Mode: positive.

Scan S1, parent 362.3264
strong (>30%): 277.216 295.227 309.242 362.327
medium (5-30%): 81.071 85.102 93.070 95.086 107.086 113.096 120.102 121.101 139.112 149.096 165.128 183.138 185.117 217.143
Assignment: Peaks explained: 139.112 C9H15O+, 113.096 C7H13O+, 85.102 C6H13+. C20H44NO4+; most likely C20H44NO4 as [M]+. No structure assigned. Observed at 9.4 min.

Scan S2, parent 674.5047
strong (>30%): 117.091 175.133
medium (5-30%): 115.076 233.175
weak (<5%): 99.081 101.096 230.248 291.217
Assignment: [M+NH4]+ of C33H68O12, probably PPG (11), CC(O)COC(C)COC(C)COC(C)COC(C)COC(C)COC(C)COC(C)COC(C)COC(C)COC(C)CO. Observed at 9.4 min.
Ranked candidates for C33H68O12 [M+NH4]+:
PPG (11), CC(O)COC(C)COC(C)COC(C)COC(C)COC(C)COC(C)COC(C)COC(C)COC(C)COC(C)CO (71%)
something else (29%)

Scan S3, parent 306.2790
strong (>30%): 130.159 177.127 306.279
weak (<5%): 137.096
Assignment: Fragments: 177.127 C12H17O+, 137.096 C9H13O+, 130.159 C8H20N+. C20H36NO+; most likely C20H35NO as [M+H]+. No structure assigned. Class: Benzene and substituted derivatives. Observed at 9.3 min.
Ranked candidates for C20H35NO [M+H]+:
2-tert-butyl-6-[(dibutylamino)methyl]-4-methylphenol, CCCCN(CCCC)Cc1cc(C)cc(C(C)(C)C)c1O (34%)
2-tert-butyl-4-[(dibutylamino)methyl]-6-methylphenol, CCCCN(CCCC)Cc1cc(C)c(O)c(C(C)(C)C)c1 (4%)
something else (62%)

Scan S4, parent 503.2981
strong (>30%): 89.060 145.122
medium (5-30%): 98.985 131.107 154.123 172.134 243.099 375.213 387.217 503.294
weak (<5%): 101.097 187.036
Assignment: Low-mass fragments fit 172.134 C9H18NO2+, 154.123 C9H16NO+, 145.122 C8H17O2+, 131.107 C7H15O2+, 89.060 C4H9O2+. No formula scored well. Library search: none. Observed at 9.4 min.

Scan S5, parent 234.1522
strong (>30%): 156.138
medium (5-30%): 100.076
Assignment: Tentative composition C11H24NO2S+. Observed at 9.3 min.

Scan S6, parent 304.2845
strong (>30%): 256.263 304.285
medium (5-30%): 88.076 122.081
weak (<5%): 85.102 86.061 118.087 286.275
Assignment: Assigned ions: 256.263 C16H34NO+, 122.081 C4H12NO3+, 88.076 C4H10NO+. Tentatively N,N-bis(2-hydroxyethyl)tridecan-1-amine oxide, CCCCCCCCCCCCC[N+]([O-])(CCO)CCO or a related isomer (C17H37NO3, [M+H]+). Observed at 9.3 min.
Ranked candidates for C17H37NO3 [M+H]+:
N,N-bis(2-hydroxyethyl)tridecan-1-amine oxide, CCCCCCCCCCCCC[N+]([O-])(CCO)CCO (67%)
something else (33%)

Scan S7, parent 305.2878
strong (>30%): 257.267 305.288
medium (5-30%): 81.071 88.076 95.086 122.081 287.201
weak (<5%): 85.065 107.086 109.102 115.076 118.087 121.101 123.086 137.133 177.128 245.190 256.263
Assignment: Tentative composition C17H38NO3+. What was isolated is the M+1 isotope of that ion. Observed at 9.3 min.

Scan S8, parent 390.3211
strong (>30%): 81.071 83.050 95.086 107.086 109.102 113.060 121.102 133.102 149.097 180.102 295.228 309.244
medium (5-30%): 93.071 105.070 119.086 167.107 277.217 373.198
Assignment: Tentative composition C21H44NO5+. This spectrum alone may not be enough to confirm it. Observed at 9.5 min.

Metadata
Source given for the study: environmental samples
Acquired on: Q Exactive
Preparation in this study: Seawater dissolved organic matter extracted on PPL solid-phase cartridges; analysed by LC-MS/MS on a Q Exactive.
Setting: coastal survey (MBHUI)
Extract: PPL solid phase extraction
Material: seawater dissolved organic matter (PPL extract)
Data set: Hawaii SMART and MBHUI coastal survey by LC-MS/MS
